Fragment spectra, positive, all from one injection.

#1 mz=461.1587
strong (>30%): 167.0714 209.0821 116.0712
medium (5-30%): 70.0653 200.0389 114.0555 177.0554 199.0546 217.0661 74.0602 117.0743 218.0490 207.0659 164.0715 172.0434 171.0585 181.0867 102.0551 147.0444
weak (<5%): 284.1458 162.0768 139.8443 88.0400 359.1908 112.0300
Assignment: Low-mass fragments fit 102.0551 C4H8NO2+, 74.0602 C3H8NO+, 70.0653 C4H8N+. Possible markers: 70.0653 (proline immonium). No confident formula. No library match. Observed at 185 s.

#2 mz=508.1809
strong (>30%): 328.1173 [C18H18NO5+]
medium (5-30%): 299.0786 [C16H13NO5+•] 313.0942 [C17H15NO5+•] 310.1073 [C18H16NO4+] 346.1271 [C18H20NO6+] 282.1125 [C17H16NO3+] 317.0887 300.0868 [C16H14NO5+] 282.0760 [C16H12NO4+] 85.0279 [C4H5O2+]
weak (<5%): 203.0693 [C12H11O3+] 281.0670 283.0842 327.1091 151.0385 284.0547
Assignment: C24H30NO11+; most likely C24H29NO11 as [M+H]+. No structure assigned. Observed at 192 s.

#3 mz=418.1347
strong (>30%): 137.0604 [C8H9O2+] 85.0287 [C4H5O2+] 135.0447 [C8H7O2+] 123.0446 [C7H7O2+] 127.0395 [C6H7O3+] 97.0288 [C5H5O2+]
medium (5-30%): 109.0288 [C6H5O2+] 87.0079 [C3H3O3+] 153.0554 69.0336 [C4H5O+] 105.0186 [C3H5O4+] 81.0337 [C5H5O+] 159.0297 99.0444 [C5H7O2+] 91.0545 [C7H7+] 95.0495 [C6H7O+] 119.0496 [C8H7O+] 107.0495 [C7H7O+] 129.0187 [C5H5O4+] 161.0606
weak (<5%): 73.0287 [C3H5O2+] 71.0493 [C4H7O+] 145.0503 231.0524
Assignment: C17H24NO11+; most likely C17H20O11 as [M+NH4]+. No structure assigned. Observed at 197 s.
Structure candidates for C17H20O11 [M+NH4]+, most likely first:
  0.14 O=C(O)CC(=O)OCC1OC2OCC(c3ccc(O)c(O)c3)OC2C(O)C1O (in silico)
  0.86 not listed

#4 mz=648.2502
strong (>30%): 289.1073 [C16H17O5+] 271.0966 [C16H15O4+]
medium (5-30%): 151.0750 [C9H11O2+] 85.0282 [C4H5O2+] 135.0440 [C8H7O2+]
weak (<5%): 289.1442 193.0846 256.0731 127.0386 428.1852
Assignment: C28H42NO16+; most likely C28H38O16 as [M+NH4]+. No structure assigned. Observed at 203 s.

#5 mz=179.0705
strong (>30%): 55.9342 53.0384 [C4H5+] 68.9968 [C3HO2+]
medium (5-30%): 109.0280 [C6H5O2+ (loss of C4H6O)] 95.0488 [C6H7O+ (loss of C4H4O2)] 128.9502 123.0443 [C7H7O2+ (loss of C3H4O)] 91.0541 [C7H7+ (loss of C3H4O3)] 114.9482 67.0541 [C5H7+] 68.9422 105.0696 [C8H9+ (loss of C2H2O3)] 119.0483 [C8H7O+ (loss of C2H4O2)] 96.9605 96.9375 55.0176 [C3H3O+] 81.0333 [C5H5O+ (loss of C5H6O2)] 83.9293 83.0487 [C5H7O+ (loss of C5H4O2)] 65.0385 [C5H5+] 101.9406 79.0542 [C6H7+] 123.9885
Assignment: Composition C10H11O3+; not identified further. Observed at 210 s.

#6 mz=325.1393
strong (>30%): 191.0813 [C10H11N2O2+]
medium (5-30%): 81.0331 [C5H5O+] 69.0331 [C4H5O+] 175.0865 [C10H11N2O+] 71.0487 [C4H7O+] 99.0436 [C5H7O2+]
weak (<5%): 147.0914 [C9H11N2+]
Assignment: [M+H]+ of C15H20N2O6, probably Quinoxalinedione + 2Methyl +, Cc1cc2[nH]c(=O)c(=O)n(CC(O)C(O)C(O)CO)c2cc1C. Likely class: Diazanaphthalenes. Observed at 217 s.
Structure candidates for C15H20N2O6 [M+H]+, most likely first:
  0.83 Quinoxalinedione + 2Methyl +, Cc1cc2[nH]c(=O)c(=O)n(CC(O)C(O)C(O)CO)c2cc1C
  0.17 not listed

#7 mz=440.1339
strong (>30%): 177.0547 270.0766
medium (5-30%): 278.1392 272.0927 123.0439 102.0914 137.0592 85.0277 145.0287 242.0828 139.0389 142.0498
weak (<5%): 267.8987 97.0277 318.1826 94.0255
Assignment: Low-mass fragments fit 142.0498 C6H8NO3+, 139.0389 C7H7O3+, 123.0439 C7H7O2+, 102.0914 C5H12NO+, 85.0277 C4H5O2+. No confident formula. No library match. Observed at 221 s.

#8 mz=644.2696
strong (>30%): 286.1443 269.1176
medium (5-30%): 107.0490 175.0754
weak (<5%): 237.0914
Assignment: Ranked ion formulas (unconfirmed): C33H42NO12+, score 0.54. Under C33H42NO12+: fragment formulas: 286.1443 C17H20NO3+, 269.1176 C17H17O3+, 175.0754 C11H11O2+, 107.0490 C7H7O+. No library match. Observed at 221 s.

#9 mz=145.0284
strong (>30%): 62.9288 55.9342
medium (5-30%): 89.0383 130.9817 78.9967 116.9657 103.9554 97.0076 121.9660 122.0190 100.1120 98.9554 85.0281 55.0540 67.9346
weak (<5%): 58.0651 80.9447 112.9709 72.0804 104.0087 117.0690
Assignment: Tentative composition C9H5O2+. Much of the strong signal is not assigned to this ion. Observed at 225 s.

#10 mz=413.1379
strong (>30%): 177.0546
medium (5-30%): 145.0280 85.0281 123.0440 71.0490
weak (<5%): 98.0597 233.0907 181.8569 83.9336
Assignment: Low-mass fragments fit 123.0440 C7H7O2+, 85.0281 C4H5O2+, 71.0490 C4H7O+. No confident formula. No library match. Observed at 226 s.

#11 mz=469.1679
strong (>30%): 232.0710 [C11H13NaO4+•]
medium (5-30%): 259.0793 [C9H16NaO7+] 469.1682 [C20H30NaO11+ precursor] 185.0423 [C6H10NaO5+] 201.0370 [C6H10NaO6+] 275.0882 [C13H16NaO5+] 203.0528 [C6H12NaO6+] 438.1513 233.0784 [C11H14NaO4+] 439.1588
weak (<5%): 95.0103 [C3H4NaO2+] 232.0972 157.0469 170.8401 225.2767
Assignment: Tentatively COc1cc(C=CCO)cc(OC)c1OC(CO)COC1OC(CO)C(O)C(O)C1O or a related isomer (C20H30O11, [M+Na]+). Observed at 226 s.
Structure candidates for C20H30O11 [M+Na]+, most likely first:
  0.65 COc1cc(C=CCO)cc(OC)c1OC(CO)COC1OC(CO)C(O)C(O)C1O
  0.35 not listed

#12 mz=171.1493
strong (>30%): 72.0442 [C3H6NO+ (loss of C6H13N)] 53.9389 55.0541 [C4H7+] 100.1119 [C6H14N+ (loss of C3H5NO)] 113.1072 [C6H13N2+ (loss of C3H6O)]
medium (5-30%): 89.0707 [C3H9N2O+ (loss of C6H10)] 72.0806 [C4H10N+ (loss of C5H9NO)] 83.0853 [C6H11+ (loss of C3H8N2O)] 78.9967 70.9417 88.9520 96.0809 [C6H10N+ (loss of C3H9NO)] 97.0077 141.0701 57.0697 [C4H9+] 156.0930 70.0648 [C4H8N+]
weak (<5%): 58.0651 126.8611
Assignment: C9H19N2O+; most likely C9H18N2O as [M+H]+. No structure assigned. Observed at 227 s.

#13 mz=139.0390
strong (>30%): 65.0384 [C5H5+ (loss of C2H2O3)] 55.9342 68.9969 [C3HO2+ (loss of C4H6O)] 111.0438 [C6H7O2+ (loss of CO)] 139.0390 [C7H7O3+ precursor] 55.0177 [C3H3O+ (loss of C4H4O2)] 56.9646 56.9347 83.0489 [C5H7O+ (loss of C2O2)] 67.0176 [C4H3O+ (loss of C3H4O2)]
medium (5-30%): 55.0541 [C4H7+ (loss of C3O3)] 53.0384 [C4H5+ (loss of C3H2O3)] 72.9369 93.0333 [C6H5O+ (loss of CH2O2)] 67.0540 [C5H7+ (loss of C2O3)] 69.0333 [C4H5O+ (loss of C3H2O2)] 71.0125 [C3H3O2+ (loss of C4H4O)] 115.9699 57.9346 56.9421 90.9474 95.0489 [C6H7O+ (loss of CO2)] 97.9593 97.0282 [C5H5O2+ (loss of C2H2O)]
weak (<5%): 111.0915 70.0648 59.0490 51.0229 128.9508 79.9489
Assignment: C7H7O3+; most likely C7H6O3 as [M+H]+. No structure assigned. Observed at 228 s.
Structure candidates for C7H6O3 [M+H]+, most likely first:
  0.13 3,6-dihydroxycyclohepta-2,4,6-trien-1-one, O=c1cc(O)ccc(O)c1
  0.10 6-methyl-4-oxopyran-2-carbaldehyde, Cc1cc(=O)cc(C=O)o1
  0.06 2-ethenyl-3-hydroxypyran-4-one, C=Cc1occc(=O)c1O
  0.04 3-ethenyl-4-hydroxypyran-2-one, C=Cc1c(O)ccoc1=O
  0.67 not listed

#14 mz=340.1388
strong (>30%): 85.0287 [C4H5O2+] 167.0714 87.0080 [C3H3O3+] 127.0396 [C6H7O3+] 69.0336 [C4H5O+] 97.0289 [C5H5O2+] 105.0187 [C3H5O4+]
medium (5-30%): 109.0288 [C6H5O2+] 81.0338 [C5H5O+] 99.0446 [C5H7O2+] 177.0543 [C10H9O3+] 159.0291 [C6H7O5+] 209.1658 61.0288 [C2H5O2+] 132.0656 114.0557 114.0922
weak (<5%): 166.0800
Assignment: Tentative composition C16H22NO7+. Observed at 230 s.

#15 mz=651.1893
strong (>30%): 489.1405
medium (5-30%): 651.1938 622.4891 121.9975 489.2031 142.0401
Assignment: Tentative composition C28H36NaO16+. Observed at 234 s.

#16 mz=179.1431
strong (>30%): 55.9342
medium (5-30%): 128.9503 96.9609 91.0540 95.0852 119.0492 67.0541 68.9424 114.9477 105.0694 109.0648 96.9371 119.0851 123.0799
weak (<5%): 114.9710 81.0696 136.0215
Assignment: C12H19O+; most likely C12H18O as [M+H]+. No structure assigned. Much of the strong signal is not assigned to this ion. Observed at 239 s.

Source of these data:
Species: Piper
Instrument: Orbitrap ID-X
Preparation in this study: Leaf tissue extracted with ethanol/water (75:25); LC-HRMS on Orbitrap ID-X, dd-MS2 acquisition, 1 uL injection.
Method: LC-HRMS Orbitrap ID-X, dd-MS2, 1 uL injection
Material: leaf
Extract: ethanol/water 75:25
Study: Piper Plants LC-HRMS Screening
Tags: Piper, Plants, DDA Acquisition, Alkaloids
